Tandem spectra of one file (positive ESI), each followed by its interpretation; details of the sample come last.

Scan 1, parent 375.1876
(86.0966;999) <C5H12N+>,(84.0445;539) <C4H6NO+>,(226.0826;425) <C9H12N3O4+ (loss of C6H15NO3)>,(84.0809;377) <C5H10N+>,(102.0552;310) <C4H8NO2+>,(294.1443;296) <C14H20N3O4+ (loss of CH7NO3)>,(244.0929;282) <C9H14N3O5+ (loss of C6H13NO2)>,(132.1021;278) <C6H14NO2+>,(216.0982;277) <C8H14N3O4+ (loss of C7H13NO3)>,(70.0656;225) <C4H8N+>,(375.1923;206),(181.0605;199) <C8H9N2O3+ (loss of C7H18N2O4)>,(72.0811;196) <C4H10N+>,(87.0554;183) <C3H7N2O+>,(130.0861;163) <C6H12NO2+>,(209.0555;145),(199.0710;136) <C8H11N2O4+ (loss of C7H16N2O3)>,(185.0551;110) <C7H9N2O4+ (loss of C8H18N2O3)>,(116.0709;79) <C5H10NO2+>,(129.1023;74) <C6H13N2O+>,(171.0766;73) <C7H11N2O3+>,(147.1126;70) <C6H15N2O2+>,(110.0714;68) <C5H8N3+>,(159.1130;60) <C7H15N2O2+>,(157.0605;59) <C6H9N2O3+>,(243.1345;59) <C11H19N2O4+ (loss of C4H8N2O3)>,(341.1342;58),(129.0658;56) <C5H9N2O2+>
[M+H]+ of C15H26N4O7; a weak lead is Asn-Glu-Ile, CCC(C)C(NC(=O)C(CCC(=O)O)NC(=O)C(N)CC(N)=O)C(=O)O or something close to it. Class: Polypeptides. Retention 0.7 min.
Chance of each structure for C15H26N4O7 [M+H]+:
- Asn-Glu-Ile, CCC(C)C(NC(=O)C(CCC(=O)O)NC(=O)C(N)CC(N)=O)C(=O)O: 34%
- Asn-Glu-Leu, CC(C)CC(NC(=O)C(CCC(=O)O)NC(=O)C(N)CC(N)=O)C(=O)O: 3%
- none of these: 63%

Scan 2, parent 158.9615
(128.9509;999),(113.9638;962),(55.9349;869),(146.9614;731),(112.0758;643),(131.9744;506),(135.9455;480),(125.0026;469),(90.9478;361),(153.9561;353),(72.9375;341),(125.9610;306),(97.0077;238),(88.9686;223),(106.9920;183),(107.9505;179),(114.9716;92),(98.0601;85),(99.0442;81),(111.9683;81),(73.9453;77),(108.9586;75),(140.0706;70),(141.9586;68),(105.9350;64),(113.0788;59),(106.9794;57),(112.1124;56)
Likely inorganic or metal-containing ion. Retention 0.7 min.

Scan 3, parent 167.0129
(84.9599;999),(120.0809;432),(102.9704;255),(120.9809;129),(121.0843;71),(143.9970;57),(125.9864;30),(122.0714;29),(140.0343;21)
Probably not a sample metabolite as such: calcium adduct ion, CaC5H7N2O2+. Retention 0.7 min.

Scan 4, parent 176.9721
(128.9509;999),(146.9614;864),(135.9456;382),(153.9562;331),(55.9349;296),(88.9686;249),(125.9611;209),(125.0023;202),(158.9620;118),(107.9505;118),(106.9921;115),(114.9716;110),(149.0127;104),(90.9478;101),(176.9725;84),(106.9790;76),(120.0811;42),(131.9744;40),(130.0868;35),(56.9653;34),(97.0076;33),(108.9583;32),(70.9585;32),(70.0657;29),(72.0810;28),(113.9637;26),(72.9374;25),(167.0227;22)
Likely inorganic or metal-containing ion. Retention 0.7 min.

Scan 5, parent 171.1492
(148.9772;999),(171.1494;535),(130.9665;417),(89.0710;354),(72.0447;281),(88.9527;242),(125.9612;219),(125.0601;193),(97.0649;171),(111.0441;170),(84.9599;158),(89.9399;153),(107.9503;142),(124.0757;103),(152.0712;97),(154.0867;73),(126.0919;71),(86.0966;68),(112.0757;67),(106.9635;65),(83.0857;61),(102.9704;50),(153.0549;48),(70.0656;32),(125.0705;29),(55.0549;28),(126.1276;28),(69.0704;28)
Best ion formula, uncertain: C9H19N2O+. Much of the strong signal is not assigned to this ion. Retention 0.7 min.

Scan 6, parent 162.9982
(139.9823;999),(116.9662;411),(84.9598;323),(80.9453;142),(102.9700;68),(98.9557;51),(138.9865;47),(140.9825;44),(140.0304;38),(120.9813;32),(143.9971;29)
Likely inorganic or metal-containing ion. A better scan would help confirm this. Retention 0.8 min.

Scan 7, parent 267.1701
(267.1712;999) <C14H23N2O3+ precursor>,(72.0811;787) <C4H10N+ (loss of C10H13NO3)>,(250.1438;724) <C14H20NO3+ (loss of NH3)>,(137.0600;525) <C8H9O2+ (loss of C6H14N2O)>,(112.0870;382),(179.0703;266) <C10H11O3+ (loss of C4H12N2)>,(86.0967;264) <C5H12N+ (loss of C9H11NO3)>,(84.0811;247) <C5H10N+ (loss of C9H13NO3)>,(120.0809;200) <C8H10N+ (loss of C6H13NO3)>,(122.0716;186),(136.0758;152) <C8H10NO+ (loss of C6H13NO2)>,(70.0656;150) <C4H8N+ (loss of C10H15NO3)>,(95.0605;128) <C5H7N2+ (loss of C9H16O3)>,(167.1158;123),(164.0713;71) <C9H10NO2+ (loss of C5H13NO)>,(87.0442;69) <C4H7O2+ (loss of C10H16N2O)>,(251.1460;54),(221.1299;53),(123.0748;52),(128.1069;51) <C7H14NO+ (loss of C7H9NO2)>,(116.0704;46) <C5H10NO2+ (loss of C9H13NO)>,(181.0977;45) <C9H13N2O2+ (loss of C5H10O)>,(138.0643;43),(175.1189;39),(114.0668;38),(89.1075;36) <C4H13N2+ (loss of C10H10O3)>,(182.1285;33),(222.1137;33) <C12H16NO3+ (loss of C2H7N)>
Tentatively COc1cc(CCC(=O)NCCCCN)ccc1O (C14H22N2O3, [M+H]+). Class: Phenols. Retention 0.8 min.
Chance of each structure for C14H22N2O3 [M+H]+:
- COc1cc(CCC(=O)NCCCCN)ccc1O: 59%
- COc1ccc(CCC(=O)NCCCCN)cc1O (in silico): 4%
- none of these: 37%

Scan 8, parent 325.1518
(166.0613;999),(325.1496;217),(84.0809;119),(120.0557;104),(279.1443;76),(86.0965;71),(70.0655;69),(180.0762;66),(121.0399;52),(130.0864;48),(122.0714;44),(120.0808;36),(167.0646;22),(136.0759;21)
Low-mass fragments fit 120.0557 C6H6N3+, 86.0965 C5H12N+, 84.0809 C5H10N+, 70.0655 C4H8N+. Candidate ion formulas, none certain: C14H21N4O5+ (score 0.18, explains 94%). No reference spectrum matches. Retention 0.8 min.

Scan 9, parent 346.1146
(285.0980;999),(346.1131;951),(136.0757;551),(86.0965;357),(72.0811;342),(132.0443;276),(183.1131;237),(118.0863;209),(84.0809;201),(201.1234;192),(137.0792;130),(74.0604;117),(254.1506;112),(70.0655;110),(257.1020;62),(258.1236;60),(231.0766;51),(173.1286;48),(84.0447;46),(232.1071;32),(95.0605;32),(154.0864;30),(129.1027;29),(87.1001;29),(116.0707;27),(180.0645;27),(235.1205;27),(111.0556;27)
Low-mass fragments fit 118.0863 C5H12NO2+, 86.0965 C5H12N+, 84.0809 C5H10N+, 74.0604 C3H8NO+, 72.0811 C4H10N+, 70.0655 C4H8N+. Commonly read as 86.0965 (leucine or isoleucine immonium), 84.0809 (lysine or pipecolate immonium), though other structures fit. No formula scored well. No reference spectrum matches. Retention 0.8 min.

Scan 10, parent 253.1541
(253.1539;999) <C13H21N2O3+ precursor>,(166.0862;714) <C9H12NO2+ (loss of C4H9NO)>,(120.0808;642) <C8H10N+ (loss of C5H11NO3)>,(60.0449;413) <C2H6NO+ (loss of C11H15NO2)>,(84.0809;339) <C5H10N+ (loss of C8H11NO3)>,(86.0965;216) <C5H12N+ (loss of C8H9NO3)>,(207.1137;206) <C11H15N2O2+ (loss of C2H6O)>,(72.0813;195) <C4H10N+ (loss of C9H11NO3)>,(70.0656;159) <C4H8N+ (loss of C9H13NO3)>,(121.0648;142) <C8H9O+ (loss of C5H12N2O2)>,(58.0657;130) <C3H8N+ (loss of C10H13NO3)>,(140.0347;83) <C6H6NO3+ (loss of C7H15N)>,(140.0689;82),(87.0442;80) <C4H7O2+ (loss of C9H14N2O)>,(101.1074;77) <C5H13N2+ (loss of C8H8O3)>,(148.1120;72) <C10H14N+ (loss of C3H7NO3)>,(236.0924;70),(129.1025;69) <C6H13N2O+ (loss of C7H8O2)>,(235.1092;64),(130.0865;62) <C6H12NO2+ (loss of C7H9NO)>,(209.1299;58),(74.0714;56),(93.0703;55) <C7H9+ (loss of C6H12N2O3)>,(56.0500;50) <C3H6N+ (loss of C10H15NO3)>,(110.0715;50),(164.0712;50) <C9H10NO2+ (loss of C4H11NO)>,(147.1124;49) <C6H15N2O2+ (loss of C7H6O)>,(105.0701;47) <C8H9+ (loss of C5H12N2O3)>
Best ion formula, uncertain: C13H21N2O3+. This spectrum alone may not be enough to confirm it. Retention 0.8 min.

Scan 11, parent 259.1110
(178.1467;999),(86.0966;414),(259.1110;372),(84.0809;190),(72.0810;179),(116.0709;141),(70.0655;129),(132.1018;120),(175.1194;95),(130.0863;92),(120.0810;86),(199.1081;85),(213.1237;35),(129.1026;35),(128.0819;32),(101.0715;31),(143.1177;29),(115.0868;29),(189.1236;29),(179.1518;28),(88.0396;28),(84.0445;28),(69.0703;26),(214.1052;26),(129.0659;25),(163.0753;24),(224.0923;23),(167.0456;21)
Candidate ion formulas, none certain: C11H19N2O3S+ (score 0.78, explains 90%). The first would be C11H18N2O3S as [M+H]+. Assuming C11H19N2O3S+: main product ions: 199.1081 C9H15N2O3+, 132.1018 C6H14NO2+, 130.0863 C6H12NO2+, 120.0810 C8H10N+, 116.0709 C5H10NO2+, 86.0966 C5H12N+, 84.0809 C5H10N+, 72.0810 C4H10N+, 70.0655 C4H8N+. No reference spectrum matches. Retention 0.8 min.

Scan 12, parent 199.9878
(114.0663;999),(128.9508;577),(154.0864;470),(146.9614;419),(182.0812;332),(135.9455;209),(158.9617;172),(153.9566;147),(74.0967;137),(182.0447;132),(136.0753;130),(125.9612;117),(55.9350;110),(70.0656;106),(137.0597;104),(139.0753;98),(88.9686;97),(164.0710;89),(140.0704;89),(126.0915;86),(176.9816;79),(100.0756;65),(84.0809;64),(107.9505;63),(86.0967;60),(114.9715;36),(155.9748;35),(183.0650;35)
Likely inorganic or metal-containing ion. Retention 0.8 min.

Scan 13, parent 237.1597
(220.1335;999) <C13H18NO2+ (loss of NH3)>,(237.1599;647) <C13H21N2O2+ precursor>,(192.0656;623),(72.0811;561) <C4H10N+ (loss of C9H11NO2)>,(149.0599;430) <C9H9O2+ (loss of C4H12N2)>,(192.1018;191) <C11H14NO2+ (loss of C2H7N)>,(121.0649;125) <C8H9O+ (loss of C5H12N2O)>,(132.0809;118) <C9H10N+ (loss of C4H11NO2)>,(221.1281;111) <C12H17N2O2+ (loss of CH4)>,(120.0810;104) <C8H10N+ (loss of C5H11NO2)>,(86.0966;95) <C5H12N+ (loss of C8H9NO2)>,(84.0809;76) <C5H10N+ (loss of C8H11NO2)>,(166.0865;62) <C9H12NO2+ (loss of C4H9N)>,(172.9426;56),(190.9536;48),(142.0497;42),(148.0757;37),(213.9226;37),(70.0653;36),(178.0863;35),(213.9693;35),(87.0440;34),(147.0675;33),(146.0601;32)
Likely formula C13H20N2O2 ([M+H]+, ion C13H21N2O2+). Retention 0.8 min.
Chance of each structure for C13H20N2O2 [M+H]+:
- N-(4-aminobutyl)-3-(4-hydroxyphenyl)propanimidic acid, NCCCCNC(=O)CCc1ccc(O)cc1: 18%
- N-(4-aminobutyl)-3-(2-hydroxyphenyl)propanamide, NCCCCNC(=O)CCc1ccccc1O: 7%
- none of these: 75%

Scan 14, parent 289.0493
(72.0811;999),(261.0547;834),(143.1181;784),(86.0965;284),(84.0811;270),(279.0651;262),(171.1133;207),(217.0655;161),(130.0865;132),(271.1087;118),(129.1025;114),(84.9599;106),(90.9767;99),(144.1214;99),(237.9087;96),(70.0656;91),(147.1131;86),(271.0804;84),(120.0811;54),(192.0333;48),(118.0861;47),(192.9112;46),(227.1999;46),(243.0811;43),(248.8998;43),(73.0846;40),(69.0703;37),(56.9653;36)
Mass differences fit CO to 261.0547. Low-mass fragments fit 130.0865 C6H12NO2+, 120.0811 C8H10N+, 86.0965 C5H12N+, 84.0811 C5H10N+, 72.0811 C4H10N+, 70.0656 C4H8N+. Commonly read as 86.0965 (leucine or isoleucine immonium), 84.0811 (lysine or pipecolate immonium), though other structures fit. Candidate ion formulas, none certain: C12H15Cl2N2O2+ (score 0.12, explains 72%). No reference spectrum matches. Retention 0.8 min.

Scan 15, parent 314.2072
(314.2066;999) <C15H28N3O4+ precursor>,(269.1862;357) <C14H25N2O3+ (loss of CH3NO)>,(84.0810;196) <C5H10N+>,(86.0967;154) <C5H12N+>,(70.0656;152) <C4H8N+>,(72.0812;96) <C4H10N+>,(130.0864;94) <C6H12NO2+ (loss of C9H16N2O2)>,(104.0529;93),(251.1753;93) <C14H23N2O2+ (loss of CH5NO2)>,(114.0663;89) <C4H8N3O+>,(56.0500;82) <C3H6N+>,(116.0710;74) <C5H10NO2+ (loss of C10H18N2O2)>,(110.0715;72) <C5H8N3+>,(201.1236;72) <C9H17N2O3+ (loss of C6H11NO)>,(173.1286;70) <C8H17N2O2+ (loss of C7H11NO2)>,(156.0771;69) <C6H10N3O2+ (loss of C9H18O2)>,(149.0597;62) <C9H9O2+ (loss of C6H19N3O2)>,(112.1121;58) <C7H14N+>,(214.0818;54) <C8H12N3O4+ (loss of C7H16)>,(185.1286;49) <C9H17N2O2+ (loss of C6H11NO2)>,(168.0765;47) <C7H10N3O2+ (loss of C8H18O2)>,(157.0974;42) <C7H13N2O2+ (loss of C8H15NO2)>,(205.1134;38),(268.1682;32),(114.0914;25) <C6H12NO+>,(129.1020;25) <C6H13N2O+ (loss of C9H15NO3)>,(172.1161;22),(270.1884;21)
Best ion formula, uncertain: C15H28N3O4+. Retention 0.8 min.

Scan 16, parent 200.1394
(114.0664;999) <C4H8N3O+ (loss of C5H10O)>,(154.0864;317) <C8H12NO2+ (loss of CH6N2)>,(128.9510;140),(146.9616;94),(126.0915;78) <C7H12NO+ (loss of C2H6N2O)>,(182.0812;65),(200.1401;51) <C9H18N3O2+ precursor>,(158.9615;51),(135.9455;43),(74.0968;35),(131.9743;34),(153.9560;33),(139.0758;31),(155.9745;29),(88.9686;28),(55.9349;27),(177.9564;23),(176.9815;22),(84.0809;21)
Best ion formula, uncertain: C9H18N3O2+. Possibly formed in the source. Retention 0.8 min.

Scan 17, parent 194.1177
(194.1178;999) <C11H16NO2+ precursor>,(135.0442;520) <C8H7O2+ (loss of C3H9N)>,(58.0657;165) <C3H8N+ (loss of C8H8O2)>,(89.0599;29),(107.0494;24) <C7H7O+ (loss of C4H9NO)>,(124.0393;20),(136.0480;16),(170.9737;12)
Tentatively (4-carboxyphenyl)methyl-trimethylazanium, C[N+](C)(C)Cc1ccc(C(=O)O)cc1 (C11H16NO2, [M]+). Retention 0.9 min.
Chance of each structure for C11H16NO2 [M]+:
- (4-carboxyphenyl)methyl-trimethylazanium, C[N+](C)(C)Cc1ccc(C(=O)O)cc1: 57%
- (3-carboxyphenyl)methyl-trimethylazanium, C[N+](C)(C)Cc1cccc(C(=O)O)c1: 6%
- none of these: 37%

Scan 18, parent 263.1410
(86.0966;999) <C5H12N+ (loss of C6H11NO3S)>,(188.0707;370),(263.1417;312) <C11H23N2O3S+ precursor>,(146.0603;248),(202.1076;126),(70.0656;104) <C4H8N+ (loss of C7H15NO3S)>,(84.0808;93) <C5H10N+ (loss of C6H13NO3S)>,(114.0915;86) <C6H12NO+ (loss of C5H11NO2S)>,(150.0586;82) <C5H12NO2S+ (loss of C6H11NO)>,(182.1295;81),(184.0971;72) <C9H14NO3+ (loss of C2H9NS)>,(156.1024;68) <C8H14NO2+ (loss of C3H9NOS)>,(72.0812;67) <C4H10N+ (loss of C7H13NO3S)>,(69.0702;58) <C5H9+ (loss of C6H14N2O3S)>,(202.1439;53) <C10H20NO3+ (loss of CH3NS)>,(244.1203;41),(144.0812;30),(217.1352;29),(136.0756;22),(122.0713;21)
[M+H]+ of C11H22N2O3S; a weak lead is H-Ile-Met-OH, CCC(C)C(N)C(=O)NC(CCSC)C(=O)O or something close to it. Retention 0.9 min.
Chance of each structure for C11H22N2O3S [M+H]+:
- H-Ile-Met-OH, CCC(C)C(N)C(=O)NC(CCSC)C(=O)O: 44%
- Leu-met, CSCCC(NC(=O)C(N)CC(C)C)C(=O)O: 5%
- none of these: 51%

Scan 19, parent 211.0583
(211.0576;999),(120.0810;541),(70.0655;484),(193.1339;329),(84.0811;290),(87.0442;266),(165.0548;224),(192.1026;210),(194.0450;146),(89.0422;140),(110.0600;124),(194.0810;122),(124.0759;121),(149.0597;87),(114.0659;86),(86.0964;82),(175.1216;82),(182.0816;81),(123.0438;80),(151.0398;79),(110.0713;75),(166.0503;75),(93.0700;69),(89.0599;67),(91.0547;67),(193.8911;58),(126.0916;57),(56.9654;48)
Low-mass fragments fit 114.0659 C4H8N3O+, 93.0700 C7H9+, 89.0599 C4H9O2+, 87.0442 C4H7O2+. No formula scored well. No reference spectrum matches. Retention 0.9 min.
